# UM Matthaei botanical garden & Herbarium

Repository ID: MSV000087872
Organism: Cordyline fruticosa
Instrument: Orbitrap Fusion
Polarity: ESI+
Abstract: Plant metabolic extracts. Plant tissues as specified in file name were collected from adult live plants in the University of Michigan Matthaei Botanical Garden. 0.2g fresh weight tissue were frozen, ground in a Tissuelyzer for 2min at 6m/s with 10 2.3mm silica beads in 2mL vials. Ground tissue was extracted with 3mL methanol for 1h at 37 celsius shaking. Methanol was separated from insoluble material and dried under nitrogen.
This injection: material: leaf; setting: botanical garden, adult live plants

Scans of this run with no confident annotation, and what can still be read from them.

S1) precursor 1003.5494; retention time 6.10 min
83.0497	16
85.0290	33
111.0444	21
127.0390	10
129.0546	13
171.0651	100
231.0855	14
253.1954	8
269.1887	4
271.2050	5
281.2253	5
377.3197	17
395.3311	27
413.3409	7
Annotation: Ion formula probably C50H83O20+.
Peak assignments: 83.0497 C5H7O+ | 85.0290 C4H5O2+ | 111.0444 C6H7O2+ | 129.0546 C6H9O3+ | 171.0651 C8H11O4+ | 231.0855 C10H15O6+ | 253.1954 C19H25+ | 271.2050 C19H27O+ | 281.2253 C21H29+ | 377.3197 C28H41+ | 395.3311 C28H43O+ | 413.3409 C28H45O2+

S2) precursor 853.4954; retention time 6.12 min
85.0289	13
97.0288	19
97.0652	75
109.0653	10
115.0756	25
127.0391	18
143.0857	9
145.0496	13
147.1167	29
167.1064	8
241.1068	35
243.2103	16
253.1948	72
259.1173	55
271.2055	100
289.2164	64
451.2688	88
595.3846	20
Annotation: Ion formula probably C45H73O15+.
Peak assignments: 85.0289 C4H5O2+ | 97.0288 C5H5O2+ | 97.0652 C6H9O+ | 109.0653 C7H9O+ | 115.0756 C6H11O2+ | 143.0857 C11H11+ | 145.0496 C6H9O4+ | 147.1167 C11H15+ | 167.1064 C10H15O2+ | 241.1068 C12H17O5+ | 243.2103 C18H27+ | 253.1948 C19H25+ | 259.1173 C12H19O6+ | 271.2055 C19H27O+ | 289.2164 C19H29O2+ | 451.2688 C25H39O7+ | 595.3846 C33H55O9+

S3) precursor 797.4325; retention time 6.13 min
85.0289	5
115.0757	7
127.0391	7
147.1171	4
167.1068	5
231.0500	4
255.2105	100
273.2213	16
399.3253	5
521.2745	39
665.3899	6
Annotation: Likely formula C41H64O15 ([M+H]+, ion C41H65O15+).
Peak assignments: 85.0289 C4H5O2+ | 115.0757 C6H11O2+ | 147.1171 C11H15+ | 167.1068 C10H15O2+ | 231.0500 C9H11O7+ | 255.2105 C19H27+ | 273.2213 C19H29O+ | 399.3253 C27H43O2+ | 521.2745 C28H41O9+ | 665.3899 C36H57O11+ (C5H8O4 lost)

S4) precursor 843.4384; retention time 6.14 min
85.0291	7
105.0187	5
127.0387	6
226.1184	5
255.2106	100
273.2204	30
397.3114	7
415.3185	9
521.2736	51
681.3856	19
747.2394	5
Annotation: Ion formula probably C42H67O17+.
Peak assignments: 85.0291 C4H5O2+ | 105.0187 C3H5O4+ | 255.2106 C19H27+ | 273.2204 C19H29O+ | 397.3114 C27H41O2+ | 521.2736 C28H41O9+ | 681.3856 C36H57O12+ (C6H10O5 lost)

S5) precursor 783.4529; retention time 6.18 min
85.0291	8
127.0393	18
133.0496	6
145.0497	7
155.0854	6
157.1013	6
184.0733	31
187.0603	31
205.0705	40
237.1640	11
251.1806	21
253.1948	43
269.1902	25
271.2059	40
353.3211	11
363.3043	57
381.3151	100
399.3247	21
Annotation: By mass alone: 157.1013 C12H13+, 155.0854 C12H11+, 85.0291 C4H5O2+.

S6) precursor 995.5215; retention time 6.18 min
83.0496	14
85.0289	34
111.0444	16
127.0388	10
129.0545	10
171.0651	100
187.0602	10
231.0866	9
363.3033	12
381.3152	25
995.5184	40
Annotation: [M+H-2H2O]+ of C51H82O21; a weak lead is Chonglou Saponin VII, CC1CCC2(OC1)OC1CC3C4CC=C5CC(OC6OC(CO)C(OC7OC(C)C(OC8OC(C)C(O)C(O)C8O)C(O)C7O)C(O)C6OC6OC(C)C(O)C(O)C6O)CCC5(C)C4CCC3(C)C1(O)C2C or something close to it.
Peak assignments: 83.0496 C5H7O+ | 85.0289 C4H5O2+ | 111.0444 C6H7O2+ | 129.0545 C6H9O3+ | 171.0651 C8H11O4+ | 187.0602 C8H11O5+ | 231.0866 C10H15O6+ | 363.3033 C27H39+ | 381.3152 C27H41O+ | 995.5184 C51H79O19+ (precursor)

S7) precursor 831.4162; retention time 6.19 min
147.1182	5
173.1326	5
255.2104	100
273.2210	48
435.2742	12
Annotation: Ion formula probably C42H64NaO15+. A better scan would help confirm this.
Chance of each structure for C42H64O15 [M+Na]+: CC1(C(=O)O)CCC2(C)CCC3(C)C(=CC(=O)C4C5(C)CCC(OC6OC(CO)C(O)C(O)C6OC6OC(C(=O)O)C(O)C(O)C6O)C(C)(C)C5CCC43C)C2C1: 21% | other: 79%
Peak assignments: 173.1326 C13H17+ | 255.2104 C19H27+ | 273.2210 C19H29O+

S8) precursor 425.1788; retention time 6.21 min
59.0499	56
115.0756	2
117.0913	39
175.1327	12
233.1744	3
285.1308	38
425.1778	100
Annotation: Likely formula C19H30O9 ([M+Na]+, ion C19H30NaO9+). A better scan would help confirm this.
Chance of each structure for C19H30O9 [M+Na]+: C=CC(C)(CCC=C(C)C)OC1OC(COC(=O)CC(=O)O)C(O)C(O)C1O: 32% | CC(C)=CCCC(C)=CCOC1OC(COC(=O)CC(=O)O)C(O)C(O)C1O: 16% | other: 52%
Peak assignments: 59.0499 C3H7O+ | 115.0756 C6H11O2+ | 117.0913 C6H13O2+ | 175.1327 C9H19O3+ | 233.1744 C12H25O4+ (C7H5NaO5 lost) | 285.1308 C12H22NaO6+ (C7H8O3 lost) | 425.1778 C19H30NaO9+ (precursor)

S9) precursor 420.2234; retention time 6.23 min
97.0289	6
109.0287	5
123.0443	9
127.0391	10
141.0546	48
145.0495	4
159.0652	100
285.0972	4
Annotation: Likely formula C19H30O9 ([M+NH4]+, ion C19H34NO9+). A better scan would help confirm this.
Chance of each structure for C19H30O9 [M+NH4]+: C=CC(C)(CCC=C(C)C)OC1OC(COC(=O)CC(=O)O)C(O)C(O)C1O: 36% | CC(C)=CCCC(C)=CCOC1OC(COC(=O)CC(=O)O)C(O)C(O)C1O: 27% | other: 37%
Peak assignments: 97.0289 C5H5O2+ | 109.0287 C6H5O2+ | 123.0443 C7H7O2+ | 141.0546 C7H9O3+ | 145.0495 C6H9O4+ | 159.0652 C7H11O4+

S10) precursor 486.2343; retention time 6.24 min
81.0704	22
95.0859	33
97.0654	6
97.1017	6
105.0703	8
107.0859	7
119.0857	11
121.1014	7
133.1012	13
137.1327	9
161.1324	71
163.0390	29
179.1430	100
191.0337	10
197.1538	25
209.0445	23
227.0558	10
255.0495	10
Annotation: Tentative formulas, best first: C23H36NO10+ 0.81. If right, neutral C23H32O10, [M+NH4]+. If C23H36NO10+: fragment formulas: 255.0495 C11H11O7+, 227.0558 C10H11O6+, 209.0445 C10H9O5+, 197.1538 C12H21O2+, 191.0337 C10H7O4+, 179.1430 C12H19O+, 163.0390 C9H7O3+, 161.1324 C12H17+, 137.1327 C10H17+, 133.1012 C10H13+, 121.1014 C9H13+, 119.0857 C9H11+, 107.0859 C8H11+, 105.0703 C8H9+, 97.1017 C7H13+, 97.0654 C6H9O+, 95.0859 C7H11+, 81.0704 C6H9+.

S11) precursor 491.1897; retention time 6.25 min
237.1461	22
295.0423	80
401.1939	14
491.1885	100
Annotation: Ion formula probably C23H32NaO10+.
Peak assignments: 237.1461 C12H22NaO3+ | 295.0423 C11H12NaO8+ (C12H20O2 lost) | 401.1939 C21H30NaO6+ (C2H2O4 lost) | 491.1885 C23H32NaO10+ (precursor)

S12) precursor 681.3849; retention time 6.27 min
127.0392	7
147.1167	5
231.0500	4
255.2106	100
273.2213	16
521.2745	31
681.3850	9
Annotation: Likely formula C36H56O12 ([M+H]+, ion C36H57O12+).
Peak assignments: 147.1167 C11H15+ | 231.0500 C9H11O7+ | 255.2106 C19H27+ | 273.2213 C19H29O+ | 521.2745 C28H41O9+ (C8H16O3 lost) | 681.3850 C36H57O12+ (precursor)

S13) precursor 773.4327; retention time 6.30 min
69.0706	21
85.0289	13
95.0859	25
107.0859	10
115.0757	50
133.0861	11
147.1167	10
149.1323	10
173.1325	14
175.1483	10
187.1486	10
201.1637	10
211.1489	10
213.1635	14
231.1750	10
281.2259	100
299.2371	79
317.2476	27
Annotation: Likely formula C39H64O15 ([M+H]+, ion C39H65O15+). Likely class: Steroids and steroid derivatives.
Peak assignments: 69.0706 C5H9+ | 85.0289 C4H5O2+ | 95.0859 C7H11+ | 107.0859 C8H11+ | 115.0757 C6H11O2+ | 133.0861 C6H13O3+ | 147.1167 C11H15+ | 149.1323 C11H17+ | 173.1325 C13H17+ | 175.1483 C13H19+ | 187.1486 C14H19+ | 201.1637 C15H21+ | 211.1489 C16H19+ | 213.1635 C16H21+ | 231.1750 C16H23O+ | 281.2259 C21H29+ | 299.2371 C21H31O+ | 317.2476 C21H33O2+

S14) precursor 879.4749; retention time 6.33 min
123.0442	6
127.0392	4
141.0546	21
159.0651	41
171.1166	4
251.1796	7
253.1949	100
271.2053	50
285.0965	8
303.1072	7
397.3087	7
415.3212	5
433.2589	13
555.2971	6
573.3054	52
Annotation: Ion formula probably C46H71O16+. A better scan would help confirm this.
Peak assignments: 123.0442 C7H7O2+ | 141.0546 C7H9O3+ | 159.0651 C7H11O4+ | 171.1166 C13H15+ | 251.1796 C19H23+ | 253.1949 C19H25+ | 271.2053 C19H27O+ | 285.0965 C13H17O7+ | 303.1072 C13H19O8+ | 397.3087 C27H41O2+ | 415.3212 C27H43O3+ | 433.2589 C25H37O6+ | 555.2971 C32H43O8+ | 573.3054 C32H45O9+

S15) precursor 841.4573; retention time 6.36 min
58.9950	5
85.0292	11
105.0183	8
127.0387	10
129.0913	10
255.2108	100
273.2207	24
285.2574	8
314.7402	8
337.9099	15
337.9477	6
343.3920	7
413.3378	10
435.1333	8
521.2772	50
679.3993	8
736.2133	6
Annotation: Likely formula C43H68O16 ([M+H]+, ion C43H69O16+).
Peak assignments: 85.0292 C4H5O2+ | 105.0183 C3H5O4+ | 129.0913 C7H13O2+ | 255.2108 C19H27+ | 273.2207 C19H29O+ | 285.2574 C21H33+ | 435.1333 C14H27O15+ | 521.2772 C28H41O9+

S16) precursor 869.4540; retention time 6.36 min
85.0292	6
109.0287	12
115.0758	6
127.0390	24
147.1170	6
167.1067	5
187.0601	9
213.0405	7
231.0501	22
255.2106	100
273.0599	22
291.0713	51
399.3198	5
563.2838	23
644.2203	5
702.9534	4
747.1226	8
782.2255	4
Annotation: Ion formula probably C44H69O17+.
Peak assignments: 85.0292 C4H5O2+ | 109.0287 C6H5O2+ | 115.0758 C6H11O2+ | 147.1170 C11H15+ | 167.1067 C10H15O2+ | 187.0601 C8H11O5+ | 213.0405 C9H9O6+ | 231.0501 C9H11O7+ | 255.2106 C19H27+ | 273.0599 C11H13O8+ | 291.0713 C11H15O9+ | 563.2838 C30H43O10+

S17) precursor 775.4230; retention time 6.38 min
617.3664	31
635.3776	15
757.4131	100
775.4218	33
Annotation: Ion formula probably C40H64NaO13+.
Peak assignments: 757.4131 C40H62NaO12+ (H2O lost) | 775.4218 C40H64NaO13+ (precursor)

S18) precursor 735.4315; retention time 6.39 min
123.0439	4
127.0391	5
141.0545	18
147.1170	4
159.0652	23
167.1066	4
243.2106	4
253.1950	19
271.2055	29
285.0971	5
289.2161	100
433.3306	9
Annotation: Tentative formulas, best first: C40H63O12+ 0.72. If right, neutral C40H62O12, [M+H]+. If C40H63O12+: assigned ions: 433.3306 C27H45O4+, 289.2161 C19H29O2+, 285.0971 C13H17O7+, 271.2055 C19H27O+, 253.1950 C19H25+, 243.2106 C18H27+, 167.1066 C10H15O2+, 159.0652 C7H11O4+, 147.1170 C11H15+, 141.0545 C7H9O3+, 123.0439 C7H7O2+.

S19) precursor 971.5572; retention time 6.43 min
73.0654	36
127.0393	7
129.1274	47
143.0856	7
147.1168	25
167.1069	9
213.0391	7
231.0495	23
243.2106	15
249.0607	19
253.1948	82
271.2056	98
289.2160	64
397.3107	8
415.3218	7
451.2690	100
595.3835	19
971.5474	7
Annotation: By mass alone: 147.1168 C11H15+, 143.0856 C11H11+, 73.0654 C4H9O+.

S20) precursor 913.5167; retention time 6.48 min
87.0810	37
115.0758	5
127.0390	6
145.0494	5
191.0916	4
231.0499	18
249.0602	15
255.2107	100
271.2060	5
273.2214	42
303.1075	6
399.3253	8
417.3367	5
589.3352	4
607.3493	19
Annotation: Ion formula probably C47H77O17+.
Peak assignments: 87.0810 C5H11O+ | 115.0758 C6H11O2+ | 145.0494 C6H9O4+ | 191.0916 C8H15O5+ | 231.0499 C9H11O7+ | 249.0602 C9H13O8+ | 255.2107 C19H27+ | 271.2060 C19H27O+ | 273.2214 C19H29O+ | 303.1075 C13H19O8+ | 399.3253 C27H43O2+ | 417.3367 C27H45O3+ | 589.3352 C33H49O9+ | 607.3493 C33H51O10+

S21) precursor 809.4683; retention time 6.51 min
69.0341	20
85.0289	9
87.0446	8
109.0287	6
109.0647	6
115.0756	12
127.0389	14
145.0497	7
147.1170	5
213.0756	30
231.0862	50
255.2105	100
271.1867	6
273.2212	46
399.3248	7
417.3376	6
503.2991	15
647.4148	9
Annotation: Ion formula probably C43H69O14+.
Peak assignments: 69.0341 C4H5O+ | 85.0289 C4H5O2+ | 87.0446 C4H7O2+ | 109.0287 C6H5O2+ | 109.0647 C7H9O+ | 115.0756 C6H11O2+ | 145.0497 C6H9O4+ | 147.1170 C11H15+ | 213.0756 C10H13O5+ | 231.0862 C10H15O6+ | 255.2105 C19H27+ | 273.2212 C19H29O+ | 399.3248 C27H43O2+ | 417.3376 C27H45O3+ | 503.2991 C29H43O7+ | 647.4148 C37H59O9+ (C6H10O5 lost)

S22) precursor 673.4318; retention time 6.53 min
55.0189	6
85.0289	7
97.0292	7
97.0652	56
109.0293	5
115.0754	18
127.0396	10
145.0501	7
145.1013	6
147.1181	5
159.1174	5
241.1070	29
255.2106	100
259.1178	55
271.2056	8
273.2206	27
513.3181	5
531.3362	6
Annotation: Ion formula probably C39H61O9+.
Peak assignments: 85.0289 C4H5O2+ | 97.0292 C5H5O2+ | 97.0652 C6H9O+ | 109.0293 C6H5O2+ | 115.0754 C6H11O2+ | 145.0501 C6H9O4+ | 145.1013 C11H13+ | 159.1174 C12H15+ | 241.1070 C12H17O5+ | 255.2106 C19H27+ | 259.1178 C12H19O6+ | 271.2056 C19H27O+ | 273.2206 C19H29O+

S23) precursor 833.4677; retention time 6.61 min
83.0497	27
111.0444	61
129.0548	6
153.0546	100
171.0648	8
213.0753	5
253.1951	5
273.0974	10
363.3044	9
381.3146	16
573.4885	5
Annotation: Ion formula probably C45H69O14+.
Peak assignments: 83.0497 C5H7O+ | 111.0444 C6H7O2+ | 129.0548 C6H9O3+ | 153.0546 C8H9O3+ | 171.0648 C8H11O4+ | 213.0753 C10H13O5+ | 253.1951 C19H25+ | 273.0974 C12H17O7+ | 363.3044 C27H39+ | 381.3146 C27H41O+ | 573.4885 C37H65O4+

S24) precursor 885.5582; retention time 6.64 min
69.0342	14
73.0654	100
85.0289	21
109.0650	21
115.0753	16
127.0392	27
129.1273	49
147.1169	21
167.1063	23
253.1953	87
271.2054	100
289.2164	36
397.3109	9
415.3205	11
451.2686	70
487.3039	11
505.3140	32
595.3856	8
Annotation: By mass alone: 147.1169 C11H15+, 109.0650 C7H9O+, 85.0289 C4H5O2+, 73.0654 C4H9O+, 69.0342 C4H5O+.

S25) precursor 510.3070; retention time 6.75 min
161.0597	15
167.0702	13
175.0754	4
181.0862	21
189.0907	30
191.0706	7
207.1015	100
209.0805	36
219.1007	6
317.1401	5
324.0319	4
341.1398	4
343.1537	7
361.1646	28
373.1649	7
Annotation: Likely formula C27H40O8 ([M+NH4]+, ion C27H44NO8+).
Peak assignments: 161.0597 C10H9O2+ | 167.0702 C9H11O3+ | 175.0754 C11H11O2+ | 181.0862 C10H13O3+ | 189.0907 C12H13O2+ | 191.0706 C11H11O3+ | 207.1015 C12H15O3+ | 209.0805 C11H13O4+ | 219.1007 C13H15O3+
